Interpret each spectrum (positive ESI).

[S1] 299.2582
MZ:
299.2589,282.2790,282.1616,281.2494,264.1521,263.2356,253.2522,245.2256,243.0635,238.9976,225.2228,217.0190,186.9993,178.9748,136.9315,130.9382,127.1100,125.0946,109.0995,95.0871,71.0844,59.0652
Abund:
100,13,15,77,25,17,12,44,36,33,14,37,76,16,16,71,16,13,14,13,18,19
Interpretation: Losses from the precursor: H2O to 281.2494. Composition C18H35O3+; not identified further. This scan alone may not settle the call. Observed at 65 s.

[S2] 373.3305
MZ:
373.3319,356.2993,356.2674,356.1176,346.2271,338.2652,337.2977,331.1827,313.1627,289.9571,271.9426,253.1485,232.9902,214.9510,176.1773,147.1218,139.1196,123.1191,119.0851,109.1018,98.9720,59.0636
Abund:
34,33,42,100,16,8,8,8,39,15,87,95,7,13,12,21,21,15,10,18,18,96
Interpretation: Tentative composition C22H45O4+. This scan alone may not settle the call. Some main peaks are unassigned, so the spectrum may be mixed. Observed at 68 s.

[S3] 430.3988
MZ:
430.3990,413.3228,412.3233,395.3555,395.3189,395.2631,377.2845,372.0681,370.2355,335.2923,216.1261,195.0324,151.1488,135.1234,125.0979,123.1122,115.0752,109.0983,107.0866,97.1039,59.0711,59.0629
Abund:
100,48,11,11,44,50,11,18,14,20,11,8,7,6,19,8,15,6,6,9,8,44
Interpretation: Small ions: 151.1488 C11H19+, 107.0866 C8H11+. Formula: undetermined. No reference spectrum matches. Observed at 77 s.

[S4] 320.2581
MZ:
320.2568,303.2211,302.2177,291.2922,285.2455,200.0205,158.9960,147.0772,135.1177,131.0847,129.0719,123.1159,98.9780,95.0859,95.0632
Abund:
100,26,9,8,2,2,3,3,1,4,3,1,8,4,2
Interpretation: Fragment formulas: 135.1177 C10H15+, 131.0847 C10H11+, 123.1159 C9H15+, 95.0859 C7H11+. Composition C20H34NO2+; not identified further. Observed at 88 s.

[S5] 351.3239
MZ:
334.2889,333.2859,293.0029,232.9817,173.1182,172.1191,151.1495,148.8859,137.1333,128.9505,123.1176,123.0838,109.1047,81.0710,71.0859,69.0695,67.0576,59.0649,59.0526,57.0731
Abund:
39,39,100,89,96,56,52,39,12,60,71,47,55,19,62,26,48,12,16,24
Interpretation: Small ions: 151.1495 C11H19+, 123.1176 C9H15+, 71.0859 C5H11+. Formula: undetermined. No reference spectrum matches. Observed at 169 s.

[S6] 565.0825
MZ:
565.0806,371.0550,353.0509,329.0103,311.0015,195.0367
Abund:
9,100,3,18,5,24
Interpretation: Ranked ion formulas (unconfirmed): C16H27N2O16P2+ 0.30. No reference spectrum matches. Observed at 173 s.

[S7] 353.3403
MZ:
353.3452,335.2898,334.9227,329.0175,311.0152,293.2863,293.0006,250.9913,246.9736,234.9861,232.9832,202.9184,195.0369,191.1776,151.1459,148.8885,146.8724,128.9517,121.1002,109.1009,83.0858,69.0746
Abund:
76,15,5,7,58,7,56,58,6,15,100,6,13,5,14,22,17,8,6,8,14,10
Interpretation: Small ions: 109.1009 C8H13+, 83.0858 C6H11+. Formula: undetermined. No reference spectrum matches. Observed at 180 s.

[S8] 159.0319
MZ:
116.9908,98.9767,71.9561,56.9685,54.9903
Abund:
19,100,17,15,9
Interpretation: Reads as inorganic or metal-containing ion. (p = 0.80). Observed at 181 s.

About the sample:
Organism: Mus musculus
Genotype: db/db diabetic
Health: diabetic
Material: Kidney
Method: positive ion mode
Title: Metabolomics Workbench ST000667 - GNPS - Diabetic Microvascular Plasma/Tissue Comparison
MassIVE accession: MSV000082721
